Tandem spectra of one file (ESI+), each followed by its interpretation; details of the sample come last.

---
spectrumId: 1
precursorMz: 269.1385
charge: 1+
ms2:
  - [93.0704, 10.9, "C7H9+ loss of C7H12O5"]
  - [105.0704, 13.8, "C8H9+ loss of C6H12O5"]
  - [107.0858, 8.7, "C8H11+ loss of C6H10O5"]
  - [117.0702, 9.7, "C9H9+ loss of C5H12O5"]
  - [121.0651, 100.0, "C8H9O+ loss of C6H12O4"]
  - [131.0862, 7.3, "C10H11+ loss of C4H10O5"]
  - [133.0651, 10.1, "C9H9O+ loss of C5H12O4"]
  - [135.0806, 19.2, "C9H11O+ loss of C5H10O4"]
  - [149.0965, 12.1, "C10H13O+ loss of C4H8O4"]
  - [159.0805, 9.6, "C11H11O+ loss of C3H10O4"]
  - [177.0913, 13.6, "C11H13O2+ loss of C3H8O3"]
  - [195.1014, 53.1, "C11H15O3+ loss of C3H6O2"]
  - [209.0961, 7.6]
  - [209.1329, 7.3]
ID: Ion C14H21O5+, likely [M+H]+ of C14H20O5; structure open. It comes off at 7.4 min.

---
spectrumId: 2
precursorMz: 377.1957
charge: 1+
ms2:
  - [171.1163, 73.0, "C13H15+"]
  - [197.0968, 82.1, "C14H13O+ loss of C7H16O5"]
  - [211.1116, 92.3, "C15H15O+ loss of C6H14O5"]
  - [229.1226, 79.8, "C15H17O2+ loss of C6H12O4"]
  - [239.1076, 77.2]
  - [239.1425, 76.0]
  - [243.1017, 82.0, "C15H15O3+ loss of C6H14O3"]
  - [257.1173, 100.0, "C16H17O3+ loss of C5H12O3"]
  - [271.1330, 75.1, "C17H19O3+ loss of C4H10O3"]
  - [285.1118, 80.2]
  - [285.1488, 74.4, "C18H21O3+ loss of C3H8O3"]
  - [299.1281, 77.9, "C18H19O4+ loss of C3H10O2"]
  - [299.1649, 86.2, "C19H23O3+ loss of C2H6O3"]
  - [317.1382, 79.4, "C18H21O5+ loss of C3H8O"]
ID: Ion C21H29O6+, likely [M+H]+ of C21H28O6; structure open. It comes off at 7.6 min.

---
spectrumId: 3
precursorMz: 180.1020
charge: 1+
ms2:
  - [120.0444, 6.0, "C7H6NO+ loss of C3H8O"]
  - [137.0473, 38.2, "C7H7NO2+•"]
  - [152.0706, 100.0, "C8H10NO2+ loss of C2H4"]
  - [165.0786, 32.3, "C9H11NO2+•"]
  - [180.1018, 94.1, "precursor"]
ID: [M+H]+ of C10H13NO2; best candidate, uncertain: ethyl 4-(methylamino)benzoate, CCOC(=O)c1ccc(NC)cc1. Likely class: Benzene and substituted derivatives. It comes off at 7.4 min.
Chance of each structure for C10H13NO2 [M+H]+: ethyl 4-(methylamino)benzoate, CCOC(=O)c1ccc(NC)cc1: 0.54; none of these: 0.46

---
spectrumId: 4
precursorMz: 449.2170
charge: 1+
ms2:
  - [74.0971, 100.0]
  - [81.0706, 40.6, "C6H9+"]
  - [93.0706, 42.4, "C7H9+"]
  - [95.0495, 41.1, "C6H7O+"]
  - [107.0862, 39.5, "C8H11+"]
  - [109.0651, 41.9, "C7H9O+"]
  - [119.0861, 47.0, "C9H11+"]
  - [135.0808, 39.6, "C9H11O+"]
  - [185.0960, 37.5, "C13H13O+"]
  - [227.1071, 41.6, "C15H15O2+"]
  - [241.1224, 41.5, "C16H17O2+"]
  - [269.1184, 38.9, "C17H17O3+ loss of C7H16O5"]
  - [283.1331, 39.3, "C18H19O3+ loss of C6H14O5"]
  - [311.1271, 44.6]
ID: Best ion formula, uncertain: C24H33O8+. It comes off at 7.4 min.

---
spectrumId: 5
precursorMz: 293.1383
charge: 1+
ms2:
  - [145.1014, 59.1, "C11H13+ loss of C5H8O5"]
  - [159.0807, 53.6, "C11H11O+ loss of C5H10O4"]
  - [159.1168, 58.9, "C12H15+ loss of C4H6O5"]
  - [173.0963, 90.0, "C12H13O+ loss of C4H8O4"]
  - [173.1326, 39.8, "C13H17+ loss of C3H4O5"]
  - [187.1115, 80.0, "C13H15O+ loss of C3H6O4"]
  - [191.1069, 40.2, "C12H15O2+ loss of C4H6O3"]
  - [201.0908, 63.4, "C13H13O2+ loss of C3H8O3"]
  - [205.1219, 51.0, "C13H17O2+ loss of C3H4O3"]
  - [215.1066, 85.8, "C14H15O2+ loss of C2H6O3"]
  - [233.1163, 100.0]
  - [243.1014, 41.0, "C15H15O3+ loss of CH6O2"]
  - [261.1125, 71.4, "C15H17O4+ loss of CH4O"]
  - [293.1384, 54.3, "precursor"]
ID: The ion is C16H21O5+. It comes off at 7.8 min.

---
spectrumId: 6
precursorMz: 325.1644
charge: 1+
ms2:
  - [83.0497, 37.5, "C5H7O+"]
  - [97.0654, 22.0, "C6H9O+"]
  - [137.0600, 30.7, "C8H9O2+ loss of C9H16O4"]
  - [159.1171, 20.5, "C12H15+ loss of C5H10O6"]
  - [173.0961, 30.2, "C12H13O+ loss of C5H12O5"]
  - [177.0909, 22.4, "C11H13O2+ loss of C6H12O4"]
  - [187.1119, 41.8, "C13H15O+ loss of C4H10O5"]
  - [191.1067, 27.5, "C12H15O2+ loss of C5H10O4"]
  - [205.0868, 21.9, "C12H13O3+ loss of C5H12O3"]
  - [205.1223, 71.9, "C13H17O2+ loss of C4H8O4"]
  - [215.1067, 37.0, "C14H15O2+ loss of C3H10O4"]
  - [233.1173, 100.0, "C14H17O3+ loss of C3H8O3"]
  - [265.1442, 58.5, "C15H21O4+ loss of C2H4O2"]
  - [293.1385, 25.7, "C16H21O5+ loss of CH4O"]
ID: Ion C17H25O6+, likely [M+H]+ of C17H24O6; structure open. It comes off at 7.3 min.

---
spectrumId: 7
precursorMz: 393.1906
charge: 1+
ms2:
  - [171.1167, 64.1, "C13H15+"]
  - [185.0961, 88.6, "C13H13O+"]
  - [213.0914, 74.8, "C14H13O2+ loss of C7H16O5"]
  - [213.1278, 65.0, "C15H17O+ loss of C6H12O6"]
  - [227.1070, 100.0, "C15H15O2+ loss of C6H14O5"]
  - [241.1216, 74.5]
  - [255.1048, 82.3]
  - [255.1320, 72.6]
  - [273.1112, 80.7]
  - [273.1479, 70.3]
  - [283.1321, 78.1]
  - [287.1277, 73.8, "C17H19O4+ loss of C4H10O3"]
  - [301.1434, 90.7, "C18H21O4+ loss of C3H8O3"]
  - [315.1588, 74.5, "C19H23O4+ loss of C2H6O3"]
ID: Best ion formula, uncertain: C21H29O7+. It comes off at 7.3 min.
Chance of each structure for C21H28O7 [M+H]+: Viguiestenin, C=C1C(=O)OC2C=C(C)C(OC(C)=O)CC3OC3(C)CC(OC(=O)C(C)C)C12: 0.19; C=C1C(=O)OC2C1C(OC(=O)C(C)C)C(OC(C)=O)C(C)(O)C1CC=C(C)C21: 0.06; none of these: 0.75

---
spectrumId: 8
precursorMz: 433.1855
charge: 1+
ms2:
  - [74.0971, 45.7]
  - [93.0704, 18.1, "C7H9+"]
  - [119.0859, 15.6, "C9H11+"]
  - [135.0806, 15.1, "C9H11O+"]
  - [225.1279, 18.5, "C16H17O+"]
  - [253.1223, 17.6, "C17H17O2+ loss of C6H12O6"]
  - [267.1034, 14.9]
  - [267.1384, 16.1, "C18H19O2+ loss of C5H10O6"]
  - [295.1327, 17.4, "C19H19O3+ loss of C4H10O5"]
  - [309.1476, 15.5]
  - [313.1432, 15.3, "C19H21O4+ loss of C4H8O4"]
  - [327.1604, 15.3, "C20H23O4+ loss of C3H6O4"]
  - [401.1588, 15.6]
  - [433.1860, 100.0, "precursor"]
ID: Best ion formula, uncertain: C23H29O8+. It comes off at 7.7 min.

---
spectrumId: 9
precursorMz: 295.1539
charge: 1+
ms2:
  - [119.0857, 45.3, "C9H11+ loss of C7H12O5"]
  - [133.1014, 52.9, "C10H13+ loss of C6H10O5"]
  - [147.0806, 41.2, "C10H11O+ loss of C6H12O4"]
  - [147.1169, 43.5, "C11H15+ loss of C5H8O5"]
  - [157.1011, 41.4, "C12H13+ loss of C4H10O5"]
  - [161.0963, 64.5, "C11H13O+ loss of C5H10O4"]
  - [175.0755, 58.1, "C11H11O2+ loss of C5H12O3"]
  - [175.1120, 100.0, "C12H15O+ loss of C4H8O4"]
  - [189.0908, 50.6, "C12H13O2+ loss of C4H10O3"]
  - [189.1282, 38.6, "C13H17O+ loss of C3H6O4"]
  - [203.1067, 90.4, "C13H15O2+ loss of C3H8O3"]
  - [217.1219, 51.0, "C14H17O2+ loss of C2H6O3"]
  - [235.1319, 79.0]
  - [263.1279, 39.3, "C15H19O4+ loss of CH4O"]
ID: Ion C16H23O5+, likely [M+H]+ of C16H22O5; structure open. It comes off at 7.7 min.

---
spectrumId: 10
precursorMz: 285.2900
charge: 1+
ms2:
  - [195.0546, 4.7]
  - [197.0970, 4.4]
  - [225.0908, 4.5]
  - [225.1289, 4.7]
  - [229.0610, 4.2]
  - [240.2322, 100.0, "C15H30NO+ loss of C2H7N"]
  - [243.0766, 61.6]
  - [271.0712, 28.8]
  - [285.2899, 28.7, "precursor"]
ID: Ion C17H37N2O+, likely [M+H]+ of C17H36N2O; structure open. It comes off at 7.6 min.

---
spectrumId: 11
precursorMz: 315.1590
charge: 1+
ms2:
  - [185.0958, 40.6, "C13H13O+ loss of C6H10O3"]
  - [187.0752, 81.7, "C12H11O2+ loss of C7H12O2"]
  - [195.1173, 45.3, "C15H15+ loss of C4H8O4"]
  - [199.1116, 59.2, "C14H15O+ loss of C5H8O3"]
  - [213.0912, 52.8, "C14H13O2+ loss of C5H10O2"]
  - [213.1274, 46.5, "C15H17O+ loss of C4H6O3"]
  - [227.1056, 47.2]
  - [227.1427, 39.6, "C16H19O+ loss of C3H4O3"]
  - [241.1230, 53.5, "C16H17O2+ loss of C3H6O2"]
  - [254.2475, 87.8]
  - [255.1017, 60.5, "C16H15O3+ loss of C3H8O"]
  - [255.1375, 71.6]
  - [269.1528, 39.8]
  - [315.1588, 100.0, "precursor"]
ID: Ion C19H23O4+, likely [M+H]+ of C19H22O4; structure open. Likely class: Prenol lipids. This scan alone may not settle the call. It comes off at 7.8 min.
Chance of each structure for C19H22O4 [M+H]+: CC(=O)c1ccc2c(c1)C(=O)CC1C(C)(C(=O)O)CCCC21C: 0.49; none of these: 0.51

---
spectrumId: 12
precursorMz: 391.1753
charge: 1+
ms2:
  - [183.1171, 29.9, "C14H15+"]
  - [211.1132, 30.6, "C15H15O+ loss of C6H12O6"]
  - [215.1061, 30.0]
  - [225.1280, 35.6, "C16H17O+ loss of C5H10O6"]
  - [239.1063, 29.8, "C16H15O2+ loss of C5H12O5"]
  - [243.1378, 34.5, "C16H19O2+ loss of C5H8O5"]
  - [253.1225, 44.1, "C17H17O2+ loss of C4H10O5"]
  - [253.1586, 29.9, "C18H21O+ loss of C3H6O6"]
  - [257.1180, 29.8, "C16H17O3+ loss of C5H10O4"]
  - [271.1333, 43.6, "C17H19O3+ loss of C4H8O4"]
  - [299.1286, 31.7, "C18H19O4+ loss of C3H8O3"]
  - [313.1432, 32.6, "C19H21O4+ loss of C2H6O3"]
  - [331.1547, 40.8, "C19H23O5+ loss of C2H4O2"]
  - [391.1763, 100.0, "precursor"]
ID: Ion C21H27O7+, likely [M+H]+ of C21H26O7; structure open. It comes off at 7.6 min.

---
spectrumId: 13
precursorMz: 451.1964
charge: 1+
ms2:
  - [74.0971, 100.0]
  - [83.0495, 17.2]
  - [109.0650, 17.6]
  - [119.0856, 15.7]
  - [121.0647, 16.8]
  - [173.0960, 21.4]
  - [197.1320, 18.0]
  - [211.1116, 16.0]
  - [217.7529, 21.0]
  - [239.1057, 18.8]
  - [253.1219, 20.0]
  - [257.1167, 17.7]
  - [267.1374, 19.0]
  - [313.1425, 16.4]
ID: Fragments with one fitting formula: 173.0960 C12H13O+, 121.0647 C8H9O+, 119.0856 C9H11+, 109.0650 C7H9O+, 83.0495 C5H7O+, 74.0971 C4H12N+. It comes off at 7.3 min.

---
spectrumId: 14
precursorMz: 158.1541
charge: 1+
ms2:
  - [55.9351, 9.3]
  - [57.0706, 15.8, "C4H9+ loss of C5H11NO"]
  - [97.0081, 2.4]
  - [102.0918, 50.2, "C5H12NO+ loss of C4H8"]
  - [106.9923, 4.5]
  - [125.0027, 11.2]
  - [128.9510, 6.2]
  - [135.9455, 3.0]
  - [146.9613, 4.8]
  - [153.9561, 2.7]
  - [158.1540, 100.0, "precursor"]
ID: Ion C9H20NO+, likely [M+H]+ of C9H19NO; structure open. It comes off at 7.4 min.
Chance of each structure for C9H19NO [M+H]+: 3-methyl-N-(2-methylpropyl)butanamide, CC(C)CNC(=O)CC(C)C: 0.06; N-(2-methylpropyl)pentanamide, CCCCC(=O)NCC(C)C: 0.06; N,N-dibutylformamide, CCCCN(C=O)CCCC: 0.05; none of these: 0.83

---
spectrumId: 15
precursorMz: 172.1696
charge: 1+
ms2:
  - [57.0706, 5.9, "C4H9+ loss of C6H13NO"]
  - [60.0451, 12.5, "C2H6NO+ loss of C8H16"]
  - [72.0449, 1.1, "C3H6NO+ loss of C7H16"]
  - [74.0971, 2.0, "C4H12N+ loss of C6H10O"]
  - [89.9404, 4.7]
  - [107.9506, 3.9]
  - [116.1073, 26.7, "C6H14NO+ loss of C4H8"]
  - [125.9615, 2.0]
  - [130.1592, 22.1, "C8H20N+ loss of C2H2O"]
  - [130.9664, 4.8]
  - [148.9770, 15.1]
  - [172.1696, 100.0, "precursor"]
ID: [M+H]+ of C10H21NO; best candidate, uncertain: N,N-Dibutylacetamide, CCCCN(CCCC)C(C)=O. Likely class: Carboxylic acids and derivatives. It comes off at 7.6 min.
Chance of each structure for C10H21NO [M+H]+: N,N-Dibutylacetamide, CCCCN(CCCC)C(C)=O: 0.67; none of these: 0.33

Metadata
Source given for the study: environmental samples
Acquired on: Q Exactive HF
Preparation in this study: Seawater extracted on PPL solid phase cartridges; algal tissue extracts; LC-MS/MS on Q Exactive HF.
Extract: PPL solid phase extraction
Material: seawater dissolved organic matter
Setting: kelp forest site 1
Water position: Benthos
Study: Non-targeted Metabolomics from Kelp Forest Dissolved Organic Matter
